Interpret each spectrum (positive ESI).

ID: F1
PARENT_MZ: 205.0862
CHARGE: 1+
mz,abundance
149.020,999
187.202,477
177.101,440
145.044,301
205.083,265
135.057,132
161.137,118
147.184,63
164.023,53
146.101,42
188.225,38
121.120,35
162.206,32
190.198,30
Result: Ion formula probably C12H13O3+. This scan alone may not settle the call. Much of the strong signal is not assigned to this ion. Elutes at 13.5 min.

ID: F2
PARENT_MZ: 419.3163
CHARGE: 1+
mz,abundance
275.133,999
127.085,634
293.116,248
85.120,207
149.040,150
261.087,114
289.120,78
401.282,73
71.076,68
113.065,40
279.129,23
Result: Ion formula probably C26H43O4+. This scan alone may not settle the call. Much of the strong signal is not assigned to this ion. Elutes at 13.6 min.

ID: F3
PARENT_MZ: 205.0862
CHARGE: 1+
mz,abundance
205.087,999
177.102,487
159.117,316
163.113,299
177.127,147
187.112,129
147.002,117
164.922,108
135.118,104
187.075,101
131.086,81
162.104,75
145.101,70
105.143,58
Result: Ion formula probably C12H13O3+. This scan alone may not settle the call. Elutes at 13.6 min.

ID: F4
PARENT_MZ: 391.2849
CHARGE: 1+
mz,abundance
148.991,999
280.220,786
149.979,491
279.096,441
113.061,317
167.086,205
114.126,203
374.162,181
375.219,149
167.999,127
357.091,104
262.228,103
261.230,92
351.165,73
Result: Ion formula probably C24H39O4+. This scan alone may not settle the call. Much of the strong signal is not assigned to this ion. Elutes at 13.7 min.

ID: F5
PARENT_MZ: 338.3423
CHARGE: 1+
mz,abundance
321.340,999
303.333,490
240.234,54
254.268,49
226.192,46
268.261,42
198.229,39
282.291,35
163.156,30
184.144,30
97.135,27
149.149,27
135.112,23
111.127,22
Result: Ion formula probably C22H44NO+. Estimated probability 0.68. Elutes at 13.7 min.

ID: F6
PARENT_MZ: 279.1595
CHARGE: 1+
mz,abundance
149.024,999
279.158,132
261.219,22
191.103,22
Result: C16H23O4+; most likely C16H22O4 as [M+H]+. No structure assigned. Estimated probability 0.78. Elutes at 13.7 min.
Peak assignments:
  149.024 C8H5O3+ (C8H18O lost)
  279.158 C16H23O4+ (precursor)
Candidates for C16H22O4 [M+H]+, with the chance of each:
  Dibutyl phthalate, CCCCOC(=O)c1ccccc1C(=O)OCCCC (0.30)
  Octyl hydrogen phthalate, CCCCCCCCOC(=O)c1ccccc1C(=O)O (0.06)
  Diisobutyl phthalate, CC(C)COC(=O)c1ccccc1C(=O)OCC(C)C (0.06)
  none of these (0.58)

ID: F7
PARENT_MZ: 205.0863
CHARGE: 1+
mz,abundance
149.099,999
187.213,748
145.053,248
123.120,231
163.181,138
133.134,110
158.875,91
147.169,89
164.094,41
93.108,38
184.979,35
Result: Composition C12H13O3+; not identified further. This scan alone may not settle the call. Much of the strong signal is not assigned to this ion. Elutes at 13.8 min.

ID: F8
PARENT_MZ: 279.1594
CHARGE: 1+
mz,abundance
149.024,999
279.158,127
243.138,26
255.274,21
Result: C16H23O4+; most likely C16H22O4 as [M+H]+. No structure assigned. Class: Benzene and substituted derivatives. Estimated probability 0.78. Elutes at 13.9 min.
Peak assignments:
  149.024 C8H5O3+ (C8H18O lost)
  279.158 C16H23O4+ (precursor)
Candidates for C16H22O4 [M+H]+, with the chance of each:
  Dibutyl phthalate, CCCCOC(=O)c1ccccc1C(=O)OCCCC (0.30)
  Octyl hydrogen phthalate, CCCCCCCCOC(=O)c1ccccc1C(=O)O (0.07)
  Diisobutyl phthalate, CC(C)COC(=O)c1ccccc1C(=O)OCC(C)C (0.06)
  none of these (0.57)

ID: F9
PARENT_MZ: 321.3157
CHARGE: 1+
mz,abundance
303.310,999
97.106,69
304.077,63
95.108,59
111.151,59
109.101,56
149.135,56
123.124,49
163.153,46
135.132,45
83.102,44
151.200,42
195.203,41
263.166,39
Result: Composition C22H41O+; not identified further. This scan alone may not settle the call. Elutes at 13.9 min.

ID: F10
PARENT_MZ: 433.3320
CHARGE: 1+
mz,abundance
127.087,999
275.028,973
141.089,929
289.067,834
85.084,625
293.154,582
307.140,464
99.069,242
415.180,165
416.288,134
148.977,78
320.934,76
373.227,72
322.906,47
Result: Ion formula probably C27H45O4+. This scan alone may not settle the call. Much of the strong signal is not assigned to this ion. Elutes at 13.9 min.

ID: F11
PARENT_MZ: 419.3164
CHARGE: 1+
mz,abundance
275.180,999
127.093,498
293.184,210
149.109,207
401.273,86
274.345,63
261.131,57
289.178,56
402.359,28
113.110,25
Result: Ion formula probably C26H43O4+. This scan alone may not settle the call. Much of the strong signal is not assigned to this ion. Elutes at 13.9 min.

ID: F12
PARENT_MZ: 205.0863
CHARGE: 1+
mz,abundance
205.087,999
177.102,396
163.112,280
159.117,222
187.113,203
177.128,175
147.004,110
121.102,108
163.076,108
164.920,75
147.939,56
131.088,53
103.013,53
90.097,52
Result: Composition C12H13O3+; not identified further. This scan alone may not settle the call. Elutes at 13.9 min.

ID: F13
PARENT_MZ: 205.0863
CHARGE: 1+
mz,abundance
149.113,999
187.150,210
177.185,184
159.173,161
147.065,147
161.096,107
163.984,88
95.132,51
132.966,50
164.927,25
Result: Composition C12H13O3+; not identified further. This scan alone may not settle the call. Much of the strong signal is not assigned to this ion. Elutes at 14.0 min.

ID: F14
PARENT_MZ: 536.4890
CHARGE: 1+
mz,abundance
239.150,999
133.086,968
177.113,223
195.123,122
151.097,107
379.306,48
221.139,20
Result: Fragments with one fitting formula: 151.097 C6H15O4+, 133.086 C6H13O3+. Elutes at 14.0 min.

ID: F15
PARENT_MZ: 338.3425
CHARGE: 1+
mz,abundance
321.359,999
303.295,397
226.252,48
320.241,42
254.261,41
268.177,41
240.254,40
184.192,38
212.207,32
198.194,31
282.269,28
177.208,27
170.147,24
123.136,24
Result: Ion formula probably C22H44NO+. This scan alone may not settle the call. Much of the strong signal is not assigned to this ion. Elutes at 14.1 min.

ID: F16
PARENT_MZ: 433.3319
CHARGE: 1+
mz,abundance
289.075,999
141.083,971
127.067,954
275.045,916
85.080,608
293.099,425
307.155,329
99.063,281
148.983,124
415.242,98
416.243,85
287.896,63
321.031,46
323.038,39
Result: Ion formula probably C27H45O4+. This scan alone may not settle the call. Much of the strong signal is not assigned to this ion. Elutes at 14.1 min.

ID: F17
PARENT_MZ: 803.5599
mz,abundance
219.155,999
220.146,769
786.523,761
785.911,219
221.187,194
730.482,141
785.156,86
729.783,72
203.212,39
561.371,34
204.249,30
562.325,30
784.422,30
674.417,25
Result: Ion formula probably C48H73N4O6+. The selected precursor is its M+2 isotope peak. Elutes at 14.2 min.

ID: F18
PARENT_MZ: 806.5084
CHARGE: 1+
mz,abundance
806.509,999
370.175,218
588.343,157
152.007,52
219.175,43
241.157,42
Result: [M+Na]+ of C48H69N3O6; a weak lead is CC(C)Cc1cc(Cn2c(=O)n(Cc3cc(CC(C)C)c(O)c(C(C)(C)C)c3)c(=O)n(Cc3cc(CC(C)C)c(O)c(C(C)(C)C)c3)c2=O)cc(C(C)(C)C)c1O or something close to it. Estimated probability 0.51. Elutes at 14.2 min.
Peak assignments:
  152.007 C3H3N3NaO3+
  219.175 C15H23O+
  241.157 C15H22NaO+
  370.175 C18H25N3NaO4+
  806.509 C48H69N3NaO6+ (precursor)
Candidates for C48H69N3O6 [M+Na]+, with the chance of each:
  Irganox 3114, CC(C)(C)c1cc(Cn2c(=O)n(Cc3cc(C(C)(C)C)c(O)c(C(C)(C)C)c3)c(=O)n(Cc3cc(C(C)(C)C)c(O)c(C(C)(C)C)c3)c2=O)cc(C(C)(C)C)c1O (0.30)
  CC(C)Cc1cc(Cn2c(=O)n(Cc3cc(CC(C)C)c(O)c(C(C)(C)C)c3)c(=O)n(Cc3cc(CC(C)C)c(O)c(C(C)(C)C)c3)c2=O)cc(C(C)(C)C)c1O (0.03)
  none of these (0.67)

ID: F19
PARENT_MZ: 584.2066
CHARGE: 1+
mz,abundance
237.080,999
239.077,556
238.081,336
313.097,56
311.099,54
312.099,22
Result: Formula candidates: C29H34N3O8S+ (100% of fragment height). Elutes at 14.3 min.

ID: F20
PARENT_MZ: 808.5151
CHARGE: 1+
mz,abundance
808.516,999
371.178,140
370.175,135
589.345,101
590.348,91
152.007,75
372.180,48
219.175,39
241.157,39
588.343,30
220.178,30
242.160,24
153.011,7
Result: [M+Na]+ of C48H69N3O6; a weak lead is Irganox 3114, CC(C)(C)c1cc(Cn2c(=O)n(Cc3cc(C(C)(C)C)c(O)c(C(C)(C)C)c3)c(=O)n(Cc3cc(C(C)(C)C)c(O)c(C(C)(C)C)c3)c2=O)cc(C(C)(C)C)c1O or something close to it. The selected precursor is its M+2 isotope peak. Estimated probability 0.51. Elutes at 14.3 min.

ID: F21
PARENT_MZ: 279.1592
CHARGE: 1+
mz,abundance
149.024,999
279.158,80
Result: [M+H]+ of C16H22O4; a weak lead is Dibutyl phthalate, CCCCOC(=O)c1ccccc1C(=O)OCCCC or something close to it. Class: Benzene and substituted derivatives. Estimated probability 0.52. Elutes at 14.3 min.
Peak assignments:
  149.024 C8H5O3+ (C8H18O lost)
  279.158 C16H23O4+ (precursor)
Candidates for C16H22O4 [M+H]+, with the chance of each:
  Dibutyl phthalate, CCCCOC(=O)c1ccccc1C(=O)OCCCC (0.52)
  Octyl hydrogen phthalate, CCCCCCCCOC(=O)c1ccccc1C(=O)O (0.06)
  Diisobutyl phthalate, CC(C)COC(=O)c1ccccc1C(=O)OCC(C)C (0.05)
  none of these (0.37)

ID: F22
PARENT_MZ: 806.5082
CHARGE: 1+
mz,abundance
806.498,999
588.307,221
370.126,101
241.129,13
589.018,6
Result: C48H69N3NaO6+; most likely C48H69N3O6 as [M+Na]+. No structure assigned. This scan alone may not settle the call. Estimated probability 0.75. Elutes at 14.4 min.
Peak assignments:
  370.126 C18H21NNaO6+
Candidates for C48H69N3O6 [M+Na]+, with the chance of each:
  Irganox 3114, CC(C)(C)c1cc(Cn2c(=O)n(Cc3cc(C(C)(C)C)c(O)c(C(C)(C)C)c3)c(=O)n(Cc3cc(C(C)(C)C)c(O)c(C(C)(C)C)c3)c2=O)cc(C(C)(C)C)c1O (0.30)
  none of these (0.70)

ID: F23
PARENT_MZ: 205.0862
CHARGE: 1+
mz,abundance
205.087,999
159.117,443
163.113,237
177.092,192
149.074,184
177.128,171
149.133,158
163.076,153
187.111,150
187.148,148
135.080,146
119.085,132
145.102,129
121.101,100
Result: Ion formula probably C12H13O3+. Elutes at 14.4 min.

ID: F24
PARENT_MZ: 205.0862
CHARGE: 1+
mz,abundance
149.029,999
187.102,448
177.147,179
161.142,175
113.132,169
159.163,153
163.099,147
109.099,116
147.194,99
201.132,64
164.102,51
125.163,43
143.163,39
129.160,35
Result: Ion formula probably C12H13O3+. Possibly formed in the source. Much of the strong signal is not assigned to this ion. Elutes at 14.4 min.

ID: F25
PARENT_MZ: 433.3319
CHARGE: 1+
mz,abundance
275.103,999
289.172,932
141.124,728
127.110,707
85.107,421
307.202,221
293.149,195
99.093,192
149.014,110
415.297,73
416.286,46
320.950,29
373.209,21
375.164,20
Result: Ion formula probably C27H45O4+. This scan alone may not settle the call. Much of the strong signal is not assigned to this ion. Elutes at 14.5 min.

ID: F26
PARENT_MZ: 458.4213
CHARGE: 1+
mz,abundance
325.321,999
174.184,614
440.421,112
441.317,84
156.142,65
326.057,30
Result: Composition C27H56NO4+; not identified further. This scan alone may not settle the call. Elutes at 14.6 min.

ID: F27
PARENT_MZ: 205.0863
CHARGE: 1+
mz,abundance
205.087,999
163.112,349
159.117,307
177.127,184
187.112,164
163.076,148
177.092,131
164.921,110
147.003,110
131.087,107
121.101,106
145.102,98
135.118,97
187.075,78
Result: Ion formula probably C12H13O3+. This scan alone may not settle the call. Elutes at 14.6 min.

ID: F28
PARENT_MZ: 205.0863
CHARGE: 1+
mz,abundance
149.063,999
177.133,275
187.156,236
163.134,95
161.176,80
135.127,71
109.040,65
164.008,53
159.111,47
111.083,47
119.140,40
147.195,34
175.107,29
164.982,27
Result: Ion formula probably C12H13O3+. This scan alone may not settle the call. Much of the strong signal is not assigned to this ion. Elutes at 14.6 min.

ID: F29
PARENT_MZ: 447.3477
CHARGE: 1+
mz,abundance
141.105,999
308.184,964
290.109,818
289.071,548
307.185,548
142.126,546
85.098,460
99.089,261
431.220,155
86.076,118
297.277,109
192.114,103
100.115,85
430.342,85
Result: Ion formula probably C28H47O4+. This scan alone may not settle the call. Much of the strong signal is not assigned to this ion. Elutes at 14.6 min.

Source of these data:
Organism: Homo sapiens
Instrument: LTQ Velos ETD
Run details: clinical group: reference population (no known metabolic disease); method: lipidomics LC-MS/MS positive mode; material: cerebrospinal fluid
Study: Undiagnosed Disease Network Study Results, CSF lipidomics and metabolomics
